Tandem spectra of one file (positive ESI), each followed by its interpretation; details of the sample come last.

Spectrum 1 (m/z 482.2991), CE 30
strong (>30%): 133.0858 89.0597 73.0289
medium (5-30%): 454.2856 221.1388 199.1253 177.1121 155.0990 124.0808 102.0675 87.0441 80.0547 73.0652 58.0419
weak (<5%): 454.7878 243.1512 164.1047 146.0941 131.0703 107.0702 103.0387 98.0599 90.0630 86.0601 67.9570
Reads as multiply charged ion. This ion alone may not settle the call. Retention time: 9.5 min.

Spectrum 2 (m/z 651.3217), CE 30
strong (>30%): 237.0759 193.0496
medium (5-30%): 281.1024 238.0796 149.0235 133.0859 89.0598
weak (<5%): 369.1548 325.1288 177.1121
C30H51O15+; most likely C30H50O15 as [M+H]+. No structure assigned. Class: Benzene and substituted derivatives. Retention time: 9.5 min.
Assigned peaks: 89.0598 = C4H9O2+; 149.0235 = C8H5O3+; 177.1121 = C8H17O4+; 193.0496 = C10H9O4+; 237.0759 = C12H13O5+; 281.1024 = C14H17O6+; 369.1548 = C18H25O8+

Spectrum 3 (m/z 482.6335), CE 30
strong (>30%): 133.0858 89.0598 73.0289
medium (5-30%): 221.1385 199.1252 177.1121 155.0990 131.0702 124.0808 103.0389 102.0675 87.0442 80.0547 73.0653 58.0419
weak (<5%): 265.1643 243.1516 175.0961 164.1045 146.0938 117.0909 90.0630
Fragments with one fitting formula: 131.0702 C6H11O3+, 103.0389 C4H7O3+, 89.0598 C4H9O2+, 87.0442 C4H7O2+, 73.0653 C4H9O+, 73.0289 C3H5O2+. The spectrum may be mixed. Retention time: 9.6 min.

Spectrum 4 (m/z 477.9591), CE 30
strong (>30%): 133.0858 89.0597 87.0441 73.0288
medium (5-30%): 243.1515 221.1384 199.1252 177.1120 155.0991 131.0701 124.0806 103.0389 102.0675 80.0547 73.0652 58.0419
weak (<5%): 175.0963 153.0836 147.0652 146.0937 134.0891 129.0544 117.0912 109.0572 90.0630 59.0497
Fragments with one fitting formula: 131.0701 C6H11O3+, 103.0389 C4H7O3+, 89.0597 C4H9O2+, 87.0441 C4H7O2+, 73.0652 C4H9O+, 73.0288 C3H5O2+. The spectrum may be mixed. Retention time: 9.6 min.

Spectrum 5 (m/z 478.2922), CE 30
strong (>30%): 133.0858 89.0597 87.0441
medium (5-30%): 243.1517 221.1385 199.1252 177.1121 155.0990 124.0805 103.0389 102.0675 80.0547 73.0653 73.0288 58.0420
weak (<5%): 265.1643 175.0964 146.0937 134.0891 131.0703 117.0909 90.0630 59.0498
Tentative formulas, best first: C23H45NO7P+ (89% of fragment height). If right, neutral C23H44NO7P, [M+H]+. If C23H45NO7P+: fragments: 177.1121 C8H17O4+, 131.0703 C6H11O3+, 103.0389 C4H7O3+, 89.0597 C4H9O2+, 87.0441 C4H7O2+, 73.0653 C4H9O+, 73.0288 C3H5O2+, 59.0498 C3H7O+. The spectrum may be mixed. Retention time: 9.6 min.

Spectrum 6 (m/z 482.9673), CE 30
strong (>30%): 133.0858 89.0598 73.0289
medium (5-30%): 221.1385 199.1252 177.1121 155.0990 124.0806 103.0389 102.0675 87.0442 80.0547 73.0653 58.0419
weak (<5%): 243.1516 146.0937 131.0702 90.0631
Fragments with one fitting formula: 103.0389 C4H7O3+, 89.0598 C4H9O2+, 87.0442 C4H7O2+, 73.0653 C4H9O+, 73.0289 C3H5O2+. The spectrum may be mixed. Retention time: 9.6 min.

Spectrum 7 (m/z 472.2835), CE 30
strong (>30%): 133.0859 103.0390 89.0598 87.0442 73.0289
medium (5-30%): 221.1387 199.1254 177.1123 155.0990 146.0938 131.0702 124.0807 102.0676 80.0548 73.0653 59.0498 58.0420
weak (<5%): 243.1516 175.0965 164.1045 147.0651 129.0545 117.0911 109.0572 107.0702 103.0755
Fragments with one fitting formula: 131.0702 C6H11O3+, 103.0390 C4H7O3+, 89.0598 C4H9O2+, 87.0442 C4H7O2+, 73.0653 C4H9O+, 73.0289 C3H5O2+, 59.0498 C3H7O+. Tentative formulas, best first: C24H43NO6P+ (89% of fragment height). The spectrum may be mixed. Retention time: 9.6 min.

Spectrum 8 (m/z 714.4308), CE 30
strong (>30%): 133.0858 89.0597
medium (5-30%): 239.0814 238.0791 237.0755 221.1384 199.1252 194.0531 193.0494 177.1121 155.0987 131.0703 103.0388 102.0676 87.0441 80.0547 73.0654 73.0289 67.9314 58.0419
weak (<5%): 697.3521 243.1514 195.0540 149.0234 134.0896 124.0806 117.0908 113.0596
Fragments with one fitting formula: 131.0703 C6H11O3+, 103.0388 C4H7O3+, 89.0597 C4H9O2+, 87.0441 C4H7O2+, 73.0654 C4H9O+, 73.0289 C3H5O2+. Retention time: 9.6 min.

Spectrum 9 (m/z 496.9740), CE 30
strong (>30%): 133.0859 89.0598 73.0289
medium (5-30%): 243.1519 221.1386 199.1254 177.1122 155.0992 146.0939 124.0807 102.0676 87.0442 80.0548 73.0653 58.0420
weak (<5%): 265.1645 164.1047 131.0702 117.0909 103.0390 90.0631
Reads as multiply charged ion. This ion alone may not settle the call. The spectrum may be mixed. Retention time: 9.6 min.

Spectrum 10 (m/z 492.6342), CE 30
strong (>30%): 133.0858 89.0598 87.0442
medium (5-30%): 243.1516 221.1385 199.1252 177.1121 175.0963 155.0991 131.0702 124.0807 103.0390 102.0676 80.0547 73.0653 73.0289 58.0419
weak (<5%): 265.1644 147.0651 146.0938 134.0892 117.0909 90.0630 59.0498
Fragments with one fitting formula: 131.0702 C6H11O3+, 103.0390 C4H7O3+, 89.0598 C4H9O2+, 87.0442 C4H7O2+, 73.0653 C4H9O+, 73.0289 C3H5O2+. The spectrum may be mixed. Retention time: 9.6 min.

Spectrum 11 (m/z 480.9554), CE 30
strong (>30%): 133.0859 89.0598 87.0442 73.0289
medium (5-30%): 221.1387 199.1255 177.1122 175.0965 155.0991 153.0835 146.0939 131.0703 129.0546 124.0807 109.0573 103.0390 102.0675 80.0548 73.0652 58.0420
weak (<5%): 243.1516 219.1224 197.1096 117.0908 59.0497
Fragments with one fitting formula: 131.0703 C6H11O3+, 129.0546 C6H9O3+, 103.0390 C4H7O3+, 89.0598 C4H9O2+, 87.0442 C4H7O2+, 73.0652 C4H9O+, 73.0289 C3H5O2+. Retention time: 9.6 min.

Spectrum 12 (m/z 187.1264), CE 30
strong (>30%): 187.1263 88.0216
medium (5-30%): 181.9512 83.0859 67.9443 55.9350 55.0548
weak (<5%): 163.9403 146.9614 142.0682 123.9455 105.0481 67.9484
Tentatively 3-cyclohexyl-1,1-dimethylthiourea, CN(C)C(=S)NC1CCCCC1 or a related isomer (C9H18N2S, [M+H]+). Retention time: 9.6 min.
Assigned peaks: 55.0548 = C4H7+ loss of C5H12N2S; 83.0859 = C6H11+ loss of C3H8N2S; 88.0216 = C3H6NS+ loss of C6H13N; 187.1263 = precursor
Chance of each structure for C9H18N2S [M+H]+: 3-cyclohexyl-1,1-dimethylthiourea, CN(C)C(=S)NC1CCCCC1: 0.46; other: 0.54

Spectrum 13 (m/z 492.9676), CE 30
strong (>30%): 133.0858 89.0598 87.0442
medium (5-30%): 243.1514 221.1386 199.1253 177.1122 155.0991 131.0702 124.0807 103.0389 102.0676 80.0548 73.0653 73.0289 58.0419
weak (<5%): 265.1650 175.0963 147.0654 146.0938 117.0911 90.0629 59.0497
Fragments with one fitting formula: 131.0702 C6H11O3+, 103.0389 C4H7O3+, 89.0598 C4H9O2+, 87.0442 C4H7O2+, 73.0653 C4H9O+, 73.0289 C3H5O2+. The spectrum may be mixed. Retention time: 9.6 min.

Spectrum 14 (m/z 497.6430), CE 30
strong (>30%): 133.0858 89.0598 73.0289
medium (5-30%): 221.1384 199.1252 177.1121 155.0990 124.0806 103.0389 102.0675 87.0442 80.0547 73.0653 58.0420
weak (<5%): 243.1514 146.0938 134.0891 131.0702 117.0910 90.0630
Fragments with one fitting formula: 103.0389 C4H7O3+, 89.0598 C4H9O2+, 87.0442 C4H7O2+, 73.0653 C4H9O+, 73.0289 C3H5O2+. The spectrum may be mixed. Retention time: 9.7 min.

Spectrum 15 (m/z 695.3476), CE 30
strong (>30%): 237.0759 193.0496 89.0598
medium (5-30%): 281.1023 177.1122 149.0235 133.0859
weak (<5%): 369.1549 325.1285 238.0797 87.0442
C32H55O16+; most likely C32H54O16 as [M+H]+. No structure assigned. Class: Benzene and substituted derivatives. Retention time: 9.7 min.
Assigned peaks: 89.0598 = C4H9O2+; 149.0235 = C8H5O3+; 177.1122 = C8H17O4+; 193.0496 = C10H9O4+; 237.0759 = C12H13O5+; 281.1023 = C14H17O6+; 325.1285 = C16H21O7+; 369.1549 = C18H25O8+
Chance of each structure for C32H54O16 [M+H]+: O=C(OCCOCCOCCOCCOCCOCCO)c1ccc(C(=O)OCCOCCOCCOCCOCCOCCO)cc1 (in silico): 0.06; O=C(OCCOCCOCCOCCOCCOCCO)c1ccccc1C(=O)OCCOCCOCCOCCOCCOCCO (in silico): 0.04; other: 0.90

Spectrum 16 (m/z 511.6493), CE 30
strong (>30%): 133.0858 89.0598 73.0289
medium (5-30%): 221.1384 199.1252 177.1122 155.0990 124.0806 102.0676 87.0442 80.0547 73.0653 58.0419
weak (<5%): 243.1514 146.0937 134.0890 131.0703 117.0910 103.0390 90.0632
Reads as multiply charged ion. This ion alone may not settle the call. The spectrum may be mixed. Retention time: 9.7 min.

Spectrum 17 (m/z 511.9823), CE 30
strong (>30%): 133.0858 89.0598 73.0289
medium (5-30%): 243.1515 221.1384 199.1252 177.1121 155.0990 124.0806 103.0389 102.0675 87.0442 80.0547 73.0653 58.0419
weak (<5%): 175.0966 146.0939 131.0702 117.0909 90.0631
Fragments with one fitting formula: 103.0389 C4H7O3+, 89.0598 C4H9O2+, 87.0442 C4H7O2+, 73.0653 C4H9O+, 73.0289 C3H5O2+. The spectrum may be mixed. Retention time: 9.7 min.

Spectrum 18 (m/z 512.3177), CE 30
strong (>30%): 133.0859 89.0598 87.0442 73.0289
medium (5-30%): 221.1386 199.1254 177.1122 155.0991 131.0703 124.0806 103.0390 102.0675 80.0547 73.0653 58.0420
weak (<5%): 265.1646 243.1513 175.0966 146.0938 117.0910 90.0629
Fragments with one fitting formula: 131.0703 C6H11O3+, 103.0390 C4H7O3+, 89.0598 C4H9O2+, 87.0442 C4H7O2+, 73.0653 C4H9O+, 73.0289 C3H5O2+. The spectrum may be mixed. Retention time: 9.7 min.

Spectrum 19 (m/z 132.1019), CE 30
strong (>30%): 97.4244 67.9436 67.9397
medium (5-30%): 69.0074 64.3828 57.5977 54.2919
The ion is C6H14NO2+. Much of the strong signal is not assigned to this ion. Retention time: 9.7 min.

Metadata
Acquired on: Thermo Scientific Q Exactive Plus
